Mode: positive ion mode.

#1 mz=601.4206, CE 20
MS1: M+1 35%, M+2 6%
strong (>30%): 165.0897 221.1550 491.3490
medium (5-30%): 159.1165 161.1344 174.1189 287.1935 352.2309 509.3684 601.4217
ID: The ion is C40H57O4+. A better scan would help confirm this. tR 185 s.

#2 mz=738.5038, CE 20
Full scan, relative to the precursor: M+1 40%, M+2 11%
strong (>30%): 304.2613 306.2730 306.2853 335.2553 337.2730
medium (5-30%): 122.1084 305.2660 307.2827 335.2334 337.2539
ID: Tentatively LNAPE 36:5|LNAPE 18:2/N-18:3, CCC=CCC=CCC=CCCCCCCCC(=O)NCCOP(=O)(O)OCC(O)COC(=O)CCCCCCCC=CCC=CCCCCC or a related isomer (C41H72NO8P, [M+H]+). Likely class: Glycerophospholipids. tR 199 s.
Structure candidates for C41H72NO8P [M+H]+, most likely first: 51% LNAPE 36:5|LNAPE 18:2/N-18:3, CCC=CCC=CCC=CCCCCCCCC(=O)NCCOP(=O)(O)OCC(O)COC(=O)CCCCCCCC=CCC=CCCCCC | 49% something else

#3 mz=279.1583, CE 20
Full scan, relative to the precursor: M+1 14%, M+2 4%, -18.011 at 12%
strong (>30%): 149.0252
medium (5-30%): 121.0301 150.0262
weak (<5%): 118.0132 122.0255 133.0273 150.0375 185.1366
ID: The ion is C16H23O4+. A better scan would help confirm this. Much of the strong signal is not assigned to this ion. tR 189 s.

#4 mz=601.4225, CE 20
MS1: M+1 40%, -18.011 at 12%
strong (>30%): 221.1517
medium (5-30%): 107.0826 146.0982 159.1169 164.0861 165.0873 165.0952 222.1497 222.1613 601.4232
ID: Best ion formula, uncertain: C40H57O4+. tR 186 s.

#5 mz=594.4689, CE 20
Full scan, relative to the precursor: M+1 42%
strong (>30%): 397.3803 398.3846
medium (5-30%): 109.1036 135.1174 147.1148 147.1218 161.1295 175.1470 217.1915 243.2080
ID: Tentatively Daucosterol, CCC(CCC(C)C1CCC2C3CC=C4CC(OC5OC(CO)C(O)C(O)C5O)CCC4(C)C3CCC12C)C(C)C or a related isomer (C35H60O6, [M+NH4]+). Likely class: Steroids and steroid derivatives. tR 205 s.
Structure candidates for C35H60O6 [M+NH4]+, most likely first: 58% Daucosterol, CCC(CCC(C)C1CCC2C3CC=C4CC(OC5OC(CO)C(O)C(O)C5O)CCC4(C)C3CCC12C)C(C)C | 4% CCC(CCC(C)C1CCC2C3CC=C4C(OC5OC(CO)C(O)C(O)C5O)CCCC4(C)C3CCC12C)C(C)C | 38% something else

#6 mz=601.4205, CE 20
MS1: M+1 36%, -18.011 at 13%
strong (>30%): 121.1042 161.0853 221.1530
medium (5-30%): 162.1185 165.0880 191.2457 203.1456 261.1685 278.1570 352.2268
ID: The ion is C40H57O4+. A better scan would help confirm this. Much of the strong signal is not assigned to this ion. tR 189 s.

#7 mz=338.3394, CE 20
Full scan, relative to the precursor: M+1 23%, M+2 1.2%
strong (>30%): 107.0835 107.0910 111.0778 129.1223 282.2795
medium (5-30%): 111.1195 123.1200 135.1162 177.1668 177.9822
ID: The ion is C22H44NO+. A better scan would help confirm this. Much of the strong signal is not assigned to this ion. tR 200 s.

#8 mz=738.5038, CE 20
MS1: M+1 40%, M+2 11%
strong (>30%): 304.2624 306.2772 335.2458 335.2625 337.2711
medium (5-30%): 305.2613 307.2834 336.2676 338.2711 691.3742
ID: Tentatively LNAPE 36:5|LNAPE 18:2/N-18:3, CCC=CCC=CCC=CCCCCCCCC(=O)NCCOP(=O)(O)OCC(O)COC(=O)CCCCCCCC=CCC=CCCCCC or a related isomer (C41H72NO8P, [M+H]+). Likely class: Glycerophospholipids. tR 199 s.
Structure candidates for C41H72NO8P [M+H]+, most likely first: 51% LNAPE 36:5|LNAPE 18:2/N-18:3, CCC=CCC=CCC=CCCCCCCCC(=O)NCCOP(=O)(O)OCC(O)COC(=O)CCCCCCCC=CCC=CCCCCC | 49% something else

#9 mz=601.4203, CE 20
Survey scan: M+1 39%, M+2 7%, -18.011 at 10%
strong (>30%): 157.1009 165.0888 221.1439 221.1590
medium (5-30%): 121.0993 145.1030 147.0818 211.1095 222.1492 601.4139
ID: The ion is C40H57O4+. A better scan would help confirm this. Much of the strong signal is not assigned to this ion. tR 187 s.

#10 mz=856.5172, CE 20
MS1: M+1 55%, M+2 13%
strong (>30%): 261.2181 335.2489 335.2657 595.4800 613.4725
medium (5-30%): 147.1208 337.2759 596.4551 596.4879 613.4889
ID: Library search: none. Formula: undetermined. tR 195 s.

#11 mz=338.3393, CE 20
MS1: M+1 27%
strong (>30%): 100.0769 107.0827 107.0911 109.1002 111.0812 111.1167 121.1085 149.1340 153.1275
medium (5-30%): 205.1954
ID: The ion is C22H44NO+. A better scan would help confirm this. tR 201 s.

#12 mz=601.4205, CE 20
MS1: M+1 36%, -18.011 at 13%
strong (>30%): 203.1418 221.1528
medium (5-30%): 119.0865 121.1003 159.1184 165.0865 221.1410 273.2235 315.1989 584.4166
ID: The ion is C40H57O4+. Likely class: Prenol lipids. A better scan would help confirm this. tR 188 s.

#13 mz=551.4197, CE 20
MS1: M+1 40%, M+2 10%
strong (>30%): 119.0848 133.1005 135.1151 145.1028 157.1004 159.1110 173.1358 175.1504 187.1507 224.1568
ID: Best ion formula, uncertain: C40H55O+. Likely class: Prenol lipids. tR 205 s.

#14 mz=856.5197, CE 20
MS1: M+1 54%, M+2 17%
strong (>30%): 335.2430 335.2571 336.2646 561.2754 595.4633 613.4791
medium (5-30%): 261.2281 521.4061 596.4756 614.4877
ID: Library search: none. Formula: undetermined. tR 192 s.

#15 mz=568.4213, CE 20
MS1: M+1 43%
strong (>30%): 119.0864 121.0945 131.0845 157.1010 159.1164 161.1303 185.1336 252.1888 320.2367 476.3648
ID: Best ion formula, uncertain: C40H55O2+. What was isolated is the M+1 isotope of that ion. tR 206 s.

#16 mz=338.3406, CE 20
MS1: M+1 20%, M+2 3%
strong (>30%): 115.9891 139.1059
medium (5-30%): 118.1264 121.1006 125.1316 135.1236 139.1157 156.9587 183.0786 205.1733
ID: Best ion formula, uncertain: C22H44NO+. A better scan would help confirm this. Much of the strong signal is not assigned to this ion. tR 204 s.

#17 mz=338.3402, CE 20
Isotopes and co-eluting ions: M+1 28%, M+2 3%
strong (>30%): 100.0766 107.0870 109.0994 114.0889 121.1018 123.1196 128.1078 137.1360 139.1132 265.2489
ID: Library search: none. Formula: undetermined. Fragments with one fitting formula: 139.1132 C9H15O+, 121.1018 C9H13+, 107.0870 C8H11+. tR 202 s.

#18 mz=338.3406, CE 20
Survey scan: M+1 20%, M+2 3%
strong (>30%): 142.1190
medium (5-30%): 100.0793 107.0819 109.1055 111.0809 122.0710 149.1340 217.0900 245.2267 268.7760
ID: The ion is C22H44NO+. A better scan would help confirm this. Much of the strong signal is not assigned to this ion. tR 204 s.

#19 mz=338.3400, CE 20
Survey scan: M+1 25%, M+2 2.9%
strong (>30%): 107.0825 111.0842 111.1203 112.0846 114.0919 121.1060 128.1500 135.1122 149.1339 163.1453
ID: Best ion formula, uncertain: C22H44NO+. Much of the strong signal is not assigned to this ion. tR 201 s.

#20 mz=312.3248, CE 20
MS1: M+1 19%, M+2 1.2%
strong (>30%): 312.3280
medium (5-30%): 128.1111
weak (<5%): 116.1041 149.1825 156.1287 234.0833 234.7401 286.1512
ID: Best ion formula, uncertain: C20H42NO+. A better scan would help confirm this. tR 196 s.

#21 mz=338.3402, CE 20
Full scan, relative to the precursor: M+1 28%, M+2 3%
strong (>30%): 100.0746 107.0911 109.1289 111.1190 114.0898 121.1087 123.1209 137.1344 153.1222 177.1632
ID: The ion is C22H44NO+. A better scan would help confirm this. Much of the strong signal is not assigned to this ion. tR 202 s.

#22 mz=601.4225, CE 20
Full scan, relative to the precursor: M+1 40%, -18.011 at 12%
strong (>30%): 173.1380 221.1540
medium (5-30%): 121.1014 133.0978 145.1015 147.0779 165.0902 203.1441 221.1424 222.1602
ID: The ion is C40H57O4+. A better scan would help confirm this. tR 186 s.

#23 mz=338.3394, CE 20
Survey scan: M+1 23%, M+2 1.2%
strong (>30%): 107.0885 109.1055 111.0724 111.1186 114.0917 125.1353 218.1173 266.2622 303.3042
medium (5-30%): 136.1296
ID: The ion is C22H44NO+. A better scan would help confirm this. Much of the strong signal is not assigned to this ion. tR 200 s.

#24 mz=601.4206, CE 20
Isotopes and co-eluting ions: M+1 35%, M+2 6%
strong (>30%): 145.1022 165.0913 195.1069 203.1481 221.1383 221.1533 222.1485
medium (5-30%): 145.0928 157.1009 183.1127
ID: The ion is C40H57O4+. A better scan would help confirm this. tR 185 s.

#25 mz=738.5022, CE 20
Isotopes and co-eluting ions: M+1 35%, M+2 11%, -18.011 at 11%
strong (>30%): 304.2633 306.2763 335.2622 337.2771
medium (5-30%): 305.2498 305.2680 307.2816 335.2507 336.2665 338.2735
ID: Tentatively LNAPE 36:5|LNAPE 18:2/N-18:3, CCC=CCC=CCC=CCCCCCCCC(=O)NCCOP(=O)(O)OCC(O)COC(=O)CCCCCCCC=CCC=CCCCCC or a related isomer (C41H72NO8P, [M+H]+). Likely class: Glycerophospholipids. tR 200 s.
Structure candidates for C41H72NO8P [M+H]+, most likely first: 52% LNAPE 36:5|LNAPE 18:2/N-18:3, CCC=CCC=CCC=CCCCCCCCC(=O)NCCOP(=O)(O)OCC(O)COC(=O)CCCCCCCC=CCC=CCCCCC | 48% something else

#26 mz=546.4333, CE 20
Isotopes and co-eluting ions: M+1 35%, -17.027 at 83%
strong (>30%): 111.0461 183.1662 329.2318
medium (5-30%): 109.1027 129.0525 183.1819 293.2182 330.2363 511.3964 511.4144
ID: Best ion formula, uncertain: C30H60NO7+. Much of the strong signal is not assigned to this ion. tR 206 s.

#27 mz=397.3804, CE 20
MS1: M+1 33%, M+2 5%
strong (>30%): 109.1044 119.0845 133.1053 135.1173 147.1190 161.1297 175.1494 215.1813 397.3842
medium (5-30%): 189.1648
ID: The ion is C29H49+. Possibly formed in the source. Much of the strong signal is not assigned to this ion. tR 205 s.

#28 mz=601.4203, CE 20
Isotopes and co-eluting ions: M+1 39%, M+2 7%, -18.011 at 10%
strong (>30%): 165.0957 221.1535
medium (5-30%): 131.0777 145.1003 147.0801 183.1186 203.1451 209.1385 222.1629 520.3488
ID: The ion is C40H57O4+. A better scan would help confirm this. tR 187 s.

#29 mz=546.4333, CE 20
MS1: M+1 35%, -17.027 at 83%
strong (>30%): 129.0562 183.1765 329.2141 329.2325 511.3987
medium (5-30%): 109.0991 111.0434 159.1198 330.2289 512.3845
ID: Best ion formula, uncertain: C30H60NO7+. tR 205 s.
Structure candidates for C30H56O7 [M+NH4]+, most likely first: 20% CCCCCCCCCCCC(=O)OCC(OC(=O)CCCCCCCCCCC)C1OCC(O)C1O | 80% something else

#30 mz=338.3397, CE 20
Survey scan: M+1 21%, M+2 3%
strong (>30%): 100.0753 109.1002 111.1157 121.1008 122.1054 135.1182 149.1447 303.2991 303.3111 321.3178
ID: Best ion formula, uncertain: C22H44NO+. tR 203 s.

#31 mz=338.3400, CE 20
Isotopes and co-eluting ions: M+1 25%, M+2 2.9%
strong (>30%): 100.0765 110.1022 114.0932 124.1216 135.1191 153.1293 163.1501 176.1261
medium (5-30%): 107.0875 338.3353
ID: Best ion formula, uncertain: C22H44NO+. Much of the strong signal is not assigned to this ion. tR 201 s.

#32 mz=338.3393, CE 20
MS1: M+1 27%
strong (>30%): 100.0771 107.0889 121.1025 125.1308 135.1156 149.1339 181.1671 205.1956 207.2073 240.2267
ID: Best ion formula, uncertain: C22H44NO+. Much of the strong signal is not assigned to this ion. tR 201 s.

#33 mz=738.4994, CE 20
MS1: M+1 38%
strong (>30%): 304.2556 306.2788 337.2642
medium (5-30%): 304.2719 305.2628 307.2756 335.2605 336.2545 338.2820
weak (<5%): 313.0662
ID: Ion C41H73NO8P+, likely [M+H]+ of C41H72NO8P; structure open. Likely class: Glycerophospholipids. A better scan would help confirm this. tR 199 s.
Structure candidates for C41H72NO8P [M+H]+, most likely first: 30% LNAPE 36:5|LNAPE 18:2/N-18:3, CCC=CCC=CCC=CCCCCCCCC(=O)NCCOP(=O)(O)OCC(O)COC(=O)CCCCCCCC=CCC=CCCCCC | 70% something else

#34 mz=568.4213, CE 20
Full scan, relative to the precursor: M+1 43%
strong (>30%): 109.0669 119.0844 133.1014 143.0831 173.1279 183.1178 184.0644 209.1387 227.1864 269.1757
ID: Best ion formula, uncertain: C40H55O2+. What was isolated is the M+1 isotope of that ion. tR 205 s.

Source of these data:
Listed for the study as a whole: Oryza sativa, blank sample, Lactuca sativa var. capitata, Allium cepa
MS platform: Waters Xevo G2 Q-Tof
Sample metadata: tissue: calyx; organism: Fragaria x ananassa
Title: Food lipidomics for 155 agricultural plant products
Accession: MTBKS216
